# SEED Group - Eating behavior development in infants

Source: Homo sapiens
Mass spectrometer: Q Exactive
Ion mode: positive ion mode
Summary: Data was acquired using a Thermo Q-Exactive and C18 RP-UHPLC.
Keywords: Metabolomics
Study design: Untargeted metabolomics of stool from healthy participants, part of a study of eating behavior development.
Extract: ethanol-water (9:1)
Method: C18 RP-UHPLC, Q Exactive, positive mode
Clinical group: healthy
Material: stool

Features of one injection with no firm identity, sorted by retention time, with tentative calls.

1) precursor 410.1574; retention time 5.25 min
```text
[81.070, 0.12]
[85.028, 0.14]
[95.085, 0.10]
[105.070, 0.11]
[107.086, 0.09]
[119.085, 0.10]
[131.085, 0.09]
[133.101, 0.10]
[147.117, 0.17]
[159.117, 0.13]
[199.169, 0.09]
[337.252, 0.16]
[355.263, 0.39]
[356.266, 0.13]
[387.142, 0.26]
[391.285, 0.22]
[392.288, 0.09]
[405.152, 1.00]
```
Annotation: Fragments with one fitting formula: 159.117 C12H15+, 147.117 C11H15+, 105.070 C8H9+, 85.028 C4H5O2+, 81.070 C6H9+.

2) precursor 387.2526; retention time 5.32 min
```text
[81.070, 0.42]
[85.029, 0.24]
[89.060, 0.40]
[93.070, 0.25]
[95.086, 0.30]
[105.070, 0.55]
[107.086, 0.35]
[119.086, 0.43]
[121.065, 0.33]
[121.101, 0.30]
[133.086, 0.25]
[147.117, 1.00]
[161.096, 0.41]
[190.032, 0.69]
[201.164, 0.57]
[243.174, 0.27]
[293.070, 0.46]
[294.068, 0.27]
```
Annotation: Assigned ions: 201.164 C15H21+, 147.117 C11H15+. Likely formula C24H34O4 ([M+H]+, ion C24H35O4+).
Chance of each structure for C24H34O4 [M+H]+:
- 0.48 Bufalin, CC12CCC(O)CC1CCC1C2CCC2(C)C(c3ccc(=O)oc3)CCC12O
- 0.52 not listed

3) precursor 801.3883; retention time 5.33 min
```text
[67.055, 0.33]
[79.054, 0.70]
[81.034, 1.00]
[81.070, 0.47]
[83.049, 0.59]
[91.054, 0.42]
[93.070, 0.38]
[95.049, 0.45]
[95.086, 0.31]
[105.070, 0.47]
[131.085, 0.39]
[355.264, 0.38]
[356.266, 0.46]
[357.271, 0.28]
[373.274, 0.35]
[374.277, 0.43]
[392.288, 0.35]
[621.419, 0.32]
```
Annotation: Fragments with one fitting formula: 105.070 C8H9+, 83.049 C5H7O+, 81.070 C6H9+, 81.034 C5H5O+, 79.054 C6H7+.

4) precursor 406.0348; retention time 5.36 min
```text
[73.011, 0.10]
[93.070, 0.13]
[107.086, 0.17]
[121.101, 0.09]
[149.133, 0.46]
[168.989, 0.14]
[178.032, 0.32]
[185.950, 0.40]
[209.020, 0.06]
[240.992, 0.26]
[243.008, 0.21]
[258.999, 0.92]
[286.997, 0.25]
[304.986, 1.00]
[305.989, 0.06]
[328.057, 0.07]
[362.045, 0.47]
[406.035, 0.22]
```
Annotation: Losses from the precursor: CO2 to 362.045. Peaks explained: 362.045 C16H16N3OS3+, 304.986 C13H9N2OS3+, 286.997 C10H11N2O2S3+, 258.999 C12H7N2OS2+, 240.992 C9H9N2S3+, 178.032 C9H8NOS+. Likely formula C17H15N3O3S3 ([M+H]+, ion C17H16N3O3S3+).
Chance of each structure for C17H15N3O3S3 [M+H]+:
- 0.22 CC1(C(=O)O)CSC(c2csc(C3CSC(c4ccccc4O)=N3)n2)=N1 (in silico)
- 0.78 not listed

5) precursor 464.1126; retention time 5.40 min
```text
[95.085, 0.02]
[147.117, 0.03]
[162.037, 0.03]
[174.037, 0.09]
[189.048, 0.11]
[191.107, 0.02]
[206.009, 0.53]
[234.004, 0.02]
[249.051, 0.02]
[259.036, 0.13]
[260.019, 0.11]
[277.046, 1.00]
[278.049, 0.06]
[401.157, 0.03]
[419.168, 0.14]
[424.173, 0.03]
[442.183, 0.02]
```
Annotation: Formula candidates: C20H22N3O8S+ 0.15.

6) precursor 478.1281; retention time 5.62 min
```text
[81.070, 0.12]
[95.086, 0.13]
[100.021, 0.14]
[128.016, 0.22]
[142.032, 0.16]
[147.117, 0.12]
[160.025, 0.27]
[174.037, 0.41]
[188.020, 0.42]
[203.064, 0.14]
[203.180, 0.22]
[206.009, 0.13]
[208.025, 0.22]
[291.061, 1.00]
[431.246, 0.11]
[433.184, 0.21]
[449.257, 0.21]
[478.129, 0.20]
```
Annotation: Fragments with one fitting formula: 147.117 C11H15+, 95.086 C7H11+, 81.070 C6H9+.

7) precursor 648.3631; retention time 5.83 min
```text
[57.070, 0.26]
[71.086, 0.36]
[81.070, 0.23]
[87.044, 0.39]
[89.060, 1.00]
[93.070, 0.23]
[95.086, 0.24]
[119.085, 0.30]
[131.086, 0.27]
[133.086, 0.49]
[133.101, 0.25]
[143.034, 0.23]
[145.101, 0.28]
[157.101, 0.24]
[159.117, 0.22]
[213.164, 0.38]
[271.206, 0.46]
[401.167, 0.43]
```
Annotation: Fragments with one fitting formula: 145.101 C11H13+, 119.085 C9H11+, 89.060 C4H9O2+, 87.044 C4H7O2+, 71.086 C5H11+. Commonly read as 89.060 (polyethylene glycol unit), though other structures fit.

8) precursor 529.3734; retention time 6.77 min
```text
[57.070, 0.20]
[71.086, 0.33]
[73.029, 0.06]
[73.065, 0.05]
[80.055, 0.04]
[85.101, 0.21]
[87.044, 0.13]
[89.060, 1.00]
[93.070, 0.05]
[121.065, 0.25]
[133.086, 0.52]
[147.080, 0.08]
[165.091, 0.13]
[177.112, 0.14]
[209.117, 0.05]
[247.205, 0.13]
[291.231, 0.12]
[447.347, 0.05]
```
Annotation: Fragment formulas: 121.065 C8H9O+, 85.101 C6H13+, 71.086 C5H11+. Tentatively CCCCCCCCCc1ccc(OCCOCCOCCOCCOCCOCCOCCO)cc1 or a related isomer (C29H52O8, [M+H]+). Class: Phenol ethers.
Chance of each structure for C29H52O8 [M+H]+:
- 0.43 CCCCCCCCCc1ccc(OCCOCCOCCOCCOCCOCCOCCO)cc1
- 0.05 CCCCCCC(C)(C)c1ccc(OCCOCCOCCOCCOCCOCCOCCO)cc1
- 0.03 CCCCCCCCCc1ccccc1OCCOCCOCCOCCOCCOCCOCCO
- 0.49 not listed

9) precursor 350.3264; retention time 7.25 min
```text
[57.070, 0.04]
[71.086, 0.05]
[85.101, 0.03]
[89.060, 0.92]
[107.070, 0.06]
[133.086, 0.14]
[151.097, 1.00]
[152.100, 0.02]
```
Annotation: Fragments: 151.097 C6H15O4+, 107.070 C4H11O3+, 71.086 C5H11+. Tentatively 2-[2-(2-tridecoxyethoxy)ethoxy]ethanol, CCCCCCCCCCCCCOCCOCCOCCO or a related isomer (C19H40O4, [M+NH4]+). Class: Organooxygen compounds.
Chance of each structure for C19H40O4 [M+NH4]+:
- 0.50 2-[2-(2-tridecoxyethoxy)ethoxy]ethanol, CCCCCCCCCCCCCOCCOCCOCCO
- 0.09 2-[2-(2-tridecan-2-yloxyethoxy)ethoxy]ethanol, CCCCCCCCCCCC(C)OCCOCCOCCO
- 0.41 not listed

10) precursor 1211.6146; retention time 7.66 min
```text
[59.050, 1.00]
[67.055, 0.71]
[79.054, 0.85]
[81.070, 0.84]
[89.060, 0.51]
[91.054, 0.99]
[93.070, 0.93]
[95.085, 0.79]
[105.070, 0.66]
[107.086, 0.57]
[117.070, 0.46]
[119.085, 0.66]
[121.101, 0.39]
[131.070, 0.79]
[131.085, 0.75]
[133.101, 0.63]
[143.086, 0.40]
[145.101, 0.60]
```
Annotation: Fragments with one fitting formula: 93.070 C7H9+, 91.054 C7H7+, 81.070 C6H9+, 79.054 C6H7+, 59.050 C3H7O+. Commonly read as 91.054 (benzyl or tropylium), though other structures fit.

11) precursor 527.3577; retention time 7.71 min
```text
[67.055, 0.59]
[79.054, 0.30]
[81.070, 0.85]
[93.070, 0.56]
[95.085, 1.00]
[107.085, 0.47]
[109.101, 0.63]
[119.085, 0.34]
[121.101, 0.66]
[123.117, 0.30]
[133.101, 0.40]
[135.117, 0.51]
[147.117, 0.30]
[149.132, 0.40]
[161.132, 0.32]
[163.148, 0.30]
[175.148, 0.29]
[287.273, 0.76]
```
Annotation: Fragment formulas: 287.273 C21H35+, 109.101 C8H13+, 95.085 C7H11+, 93.070 C7H9+, 81.070 C6H9+, 67.055 C5H7+. Ion formula probably C29H51O8+.

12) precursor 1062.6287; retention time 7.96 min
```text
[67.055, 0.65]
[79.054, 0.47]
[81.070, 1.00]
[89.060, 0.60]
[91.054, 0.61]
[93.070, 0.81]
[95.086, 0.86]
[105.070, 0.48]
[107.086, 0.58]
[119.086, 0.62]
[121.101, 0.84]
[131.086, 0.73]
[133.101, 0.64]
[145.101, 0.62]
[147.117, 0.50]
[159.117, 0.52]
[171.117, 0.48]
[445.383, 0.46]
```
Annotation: Fragments with one fitting formula: 131.086 C10H11+, 95.086 C7H11+, 93.070 C7H9+, 81.070 C6H9+, 67.055 C5H7+.

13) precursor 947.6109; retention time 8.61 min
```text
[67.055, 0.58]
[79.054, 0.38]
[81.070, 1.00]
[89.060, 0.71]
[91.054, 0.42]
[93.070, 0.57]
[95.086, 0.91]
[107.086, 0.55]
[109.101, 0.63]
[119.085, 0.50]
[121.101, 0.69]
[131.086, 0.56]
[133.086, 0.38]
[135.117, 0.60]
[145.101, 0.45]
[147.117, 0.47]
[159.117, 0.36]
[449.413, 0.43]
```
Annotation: Fragments with one fitting formula: 135.117 C10H15+, 109.101 C8H13+, 95.086 C7H11+, 89.060 C4H9O2+, 81.070 C6H9+. Commonly read as 89.060 (polyethylene glycol unit), though other structures fit.

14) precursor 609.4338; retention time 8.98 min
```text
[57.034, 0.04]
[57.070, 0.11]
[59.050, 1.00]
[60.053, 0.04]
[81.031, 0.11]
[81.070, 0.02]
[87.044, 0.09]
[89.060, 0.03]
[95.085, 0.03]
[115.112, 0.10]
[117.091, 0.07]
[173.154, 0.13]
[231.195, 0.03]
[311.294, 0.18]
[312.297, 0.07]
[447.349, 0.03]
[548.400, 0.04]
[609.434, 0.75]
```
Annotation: Fragments with one fitting formula: 173.154 C10H21O2+, 115.112 C7H15O+, 87.044 C4H7O2+, 59.050 C3H7O+, 57.070 C4H9+. Formula candidates: C33H62NaO8+ 0.27; C35H61O8+ 0.20.
